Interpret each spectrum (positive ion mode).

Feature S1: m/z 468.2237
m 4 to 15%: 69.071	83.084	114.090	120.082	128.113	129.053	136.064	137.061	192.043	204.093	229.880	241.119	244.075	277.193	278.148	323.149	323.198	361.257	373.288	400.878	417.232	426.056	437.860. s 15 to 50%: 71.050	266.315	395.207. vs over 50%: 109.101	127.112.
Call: Low-mass fragments fit 83.084 C6H11+, 69.071 C5H9+. Formula: undetermined. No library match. Retention time: 1720 s. Energy setting: 15.

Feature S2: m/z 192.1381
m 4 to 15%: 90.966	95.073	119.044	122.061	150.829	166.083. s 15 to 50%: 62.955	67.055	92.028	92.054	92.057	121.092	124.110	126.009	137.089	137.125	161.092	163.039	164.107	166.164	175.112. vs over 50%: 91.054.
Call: Ion formula probably C12H18NO+. This spectrum alone may not be enough to confirm it. Much of the strong signal is not assigned to this ion. Retention time: 1708 s. Energy setting: 15.

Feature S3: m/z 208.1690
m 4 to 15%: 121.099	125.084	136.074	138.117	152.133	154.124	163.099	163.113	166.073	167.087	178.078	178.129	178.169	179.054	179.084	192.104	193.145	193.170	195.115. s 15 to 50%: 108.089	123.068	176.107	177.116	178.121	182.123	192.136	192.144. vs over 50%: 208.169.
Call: Ion formula probably C13H22NO+. This spectrum alone may not be enough to confirm it. Retention time: 1711 s. Energy setting: 15.

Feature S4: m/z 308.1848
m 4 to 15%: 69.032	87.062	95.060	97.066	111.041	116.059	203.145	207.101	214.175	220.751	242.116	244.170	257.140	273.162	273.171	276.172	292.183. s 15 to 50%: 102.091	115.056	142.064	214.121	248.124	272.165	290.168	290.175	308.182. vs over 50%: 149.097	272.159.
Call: Precursor loses H2O to 290.175, 2 H2O to 272.165. Formula: undetermined. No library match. Retention time: 1712 s. Energy setting: 15.

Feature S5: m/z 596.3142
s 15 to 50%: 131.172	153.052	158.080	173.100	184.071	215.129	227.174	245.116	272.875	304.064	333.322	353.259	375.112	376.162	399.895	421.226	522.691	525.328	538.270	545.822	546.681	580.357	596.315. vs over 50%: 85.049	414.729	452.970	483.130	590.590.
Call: Reads as multiply charged ion. This ion alone may not settle the call. (p = 0.90) The spectrum may be mixed. Retention time: 1702 s. Energy setting: 15.

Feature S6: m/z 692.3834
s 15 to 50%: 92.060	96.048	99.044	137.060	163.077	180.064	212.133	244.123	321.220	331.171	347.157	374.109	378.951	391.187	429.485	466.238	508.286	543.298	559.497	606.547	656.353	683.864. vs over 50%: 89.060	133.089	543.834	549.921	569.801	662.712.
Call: Reads as multiply charged ion. This ion alone may not settle the call. (p = 0.90) The spectrum may be mixed. Retention time: 1701 s. Energy setting: 15.

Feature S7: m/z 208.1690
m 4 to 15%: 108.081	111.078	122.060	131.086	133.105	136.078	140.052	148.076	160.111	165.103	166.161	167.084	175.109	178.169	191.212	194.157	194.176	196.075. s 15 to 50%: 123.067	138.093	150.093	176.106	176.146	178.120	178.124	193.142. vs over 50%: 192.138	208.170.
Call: Ranked ion formulas (unconfirmed): C13H22NO+ (score 0.56, explains 45%). The first would be C13H21NO as [M+H]+. If C13H22NO+: assigned ions: 192.138 C12H18NO+, 178.124 C11H16NO+, 178.120 C11H16NO+, 160.111 C11H14N+, 138.093 C8H12NO+, 131.086 C10H11+, 122.060 C7H8NO+, 111.078 C7H11O+, 108.081 C7H10N+. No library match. Retention time: 1711 s. Energy setting: 15.

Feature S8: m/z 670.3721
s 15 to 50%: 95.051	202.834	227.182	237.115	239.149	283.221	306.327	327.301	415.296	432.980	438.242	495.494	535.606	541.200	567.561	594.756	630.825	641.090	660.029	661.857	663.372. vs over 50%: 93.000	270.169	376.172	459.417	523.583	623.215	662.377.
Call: Reads as multiply charged ion. This ion alone may not settle the call. (p = 0.90) The spectrum may be mixed. Retention time: 1707 s. Energy setting: 15.

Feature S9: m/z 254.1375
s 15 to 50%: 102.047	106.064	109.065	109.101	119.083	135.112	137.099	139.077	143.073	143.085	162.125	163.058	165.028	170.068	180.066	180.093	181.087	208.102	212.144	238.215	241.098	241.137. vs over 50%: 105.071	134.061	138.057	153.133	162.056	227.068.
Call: Ion formula probably C13H20NO4+. Much of the strong signal is not assigned to this ion. Retention time: 1722 s. Energy setting: 15.

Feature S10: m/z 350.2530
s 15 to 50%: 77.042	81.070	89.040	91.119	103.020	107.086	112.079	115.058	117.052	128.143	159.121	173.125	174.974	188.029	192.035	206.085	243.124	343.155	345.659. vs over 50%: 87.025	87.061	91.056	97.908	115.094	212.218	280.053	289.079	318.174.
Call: Low-mass fragments fit 128.143 C8H18N+, 107.086 C8H11+. Formula: undetermined. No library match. Retention time: 1723 s. Energy setting: 15.

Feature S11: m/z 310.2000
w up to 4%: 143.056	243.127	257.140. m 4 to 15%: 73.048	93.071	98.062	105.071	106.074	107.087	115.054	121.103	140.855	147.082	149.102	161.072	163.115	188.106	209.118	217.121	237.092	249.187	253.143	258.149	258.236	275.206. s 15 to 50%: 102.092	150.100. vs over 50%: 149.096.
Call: Ion formula probably C17H28NO4+. (p = 0.58). Retention time: 1713 s. Energy setting: 15.
Fragment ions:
- 93.071 C7H9+
- 102.092 C5H12NO+
- 105.071 C8H9+
- 115.054 C9H7+
- 147.082 C10H11O+
- 149.096 C10H13O+
- 217.121 C14H17O2+ (loss of C3H11NO2)
- 253.143 C14H21O4+ (loss of C3H7N)
- 258.149 C16H20NO2+ (loss of CH8O2)

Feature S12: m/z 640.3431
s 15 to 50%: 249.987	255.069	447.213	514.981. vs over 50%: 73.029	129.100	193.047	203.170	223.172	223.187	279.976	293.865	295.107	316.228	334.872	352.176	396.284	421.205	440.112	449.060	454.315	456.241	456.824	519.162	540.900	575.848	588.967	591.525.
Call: Reads as multiply charged ion. This ion alone may not settle the call. (p = 0.90). Retention time: 1706 s. Energy setting: 15.

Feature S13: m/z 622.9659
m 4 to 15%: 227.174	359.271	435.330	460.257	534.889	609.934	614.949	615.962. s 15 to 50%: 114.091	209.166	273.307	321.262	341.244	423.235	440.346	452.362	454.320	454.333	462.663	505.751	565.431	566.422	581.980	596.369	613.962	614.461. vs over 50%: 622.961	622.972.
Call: Reads as multiply charged ion. This ion alone may not settle the call. (p = 0.90). Retention time: 1704 s. Energy setting: 15.

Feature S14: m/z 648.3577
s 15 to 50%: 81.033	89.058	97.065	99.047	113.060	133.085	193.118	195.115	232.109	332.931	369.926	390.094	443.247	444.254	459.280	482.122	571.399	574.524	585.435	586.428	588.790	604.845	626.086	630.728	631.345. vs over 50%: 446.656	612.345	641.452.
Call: Reads as multiply charged ion. This ion alone may not settle the call. (p = 0.90). Retention time: 1701 s. Energy setting: 15.

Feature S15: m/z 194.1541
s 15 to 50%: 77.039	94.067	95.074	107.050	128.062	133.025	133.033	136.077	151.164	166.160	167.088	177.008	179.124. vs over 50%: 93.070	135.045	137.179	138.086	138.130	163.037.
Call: Precursor loses CO to 166.160. Low-mass fragments fit 166.160 C11H20N+. Formula: undetermined. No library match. Retention time: 1715 s. Energy setting: 15.

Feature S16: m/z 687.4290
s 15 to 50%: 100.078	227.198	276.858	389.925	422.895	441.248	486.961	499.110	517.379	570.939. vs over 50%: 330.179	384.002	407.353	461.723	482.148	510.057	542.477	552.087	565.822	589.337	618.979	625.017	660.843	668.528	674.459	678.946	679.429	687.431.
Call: Reads as multiply charged ion. This ion alone may not settle the call. (p = 0.90) The spectrum may be mixed. Retention time: 1700 s. Energy setting: 15.

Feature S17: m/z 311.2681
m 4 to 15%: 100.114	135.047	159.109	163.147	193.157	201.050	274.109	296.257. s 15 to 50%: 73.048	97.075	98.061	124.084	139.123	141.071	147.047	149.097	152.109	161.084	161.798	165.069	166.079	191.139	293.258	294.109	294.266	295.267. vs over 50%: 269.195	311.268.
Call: Precursor loses H2O to 293.258. Low-mass fragments fit 139.123 C8H15N2+, 98.061 C5H8NO+. Formula: undetermined. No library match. Retention time: 1705 s. Energy setting: 15.

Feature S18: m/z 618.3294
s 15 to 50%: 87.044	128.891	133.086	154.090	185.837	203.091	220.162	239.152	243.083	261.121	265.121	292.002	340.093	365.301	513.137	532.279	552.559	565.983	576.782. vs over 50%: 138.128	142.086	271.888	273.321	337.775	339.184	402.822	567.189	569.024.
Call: Reads as multiply charged ion. This ion alone may not settle the call. (p = 0.90). Retention time: 1703 s. Energy setting: 15.

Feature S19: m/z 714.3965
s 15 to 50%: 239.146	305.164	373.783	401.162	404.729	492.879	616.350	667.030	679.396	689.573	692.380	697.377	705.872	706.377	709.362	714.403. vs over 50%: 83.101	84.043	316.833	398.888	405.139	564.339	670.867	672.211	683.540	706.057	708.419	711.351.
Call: Reads as multiply charged ion. This ion alone may not settle the call. (p = 0.90). Retention time: 1705 s. Energy setting: 15.

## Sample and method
Mass spectrometer: Waters SYNAPT G2-S
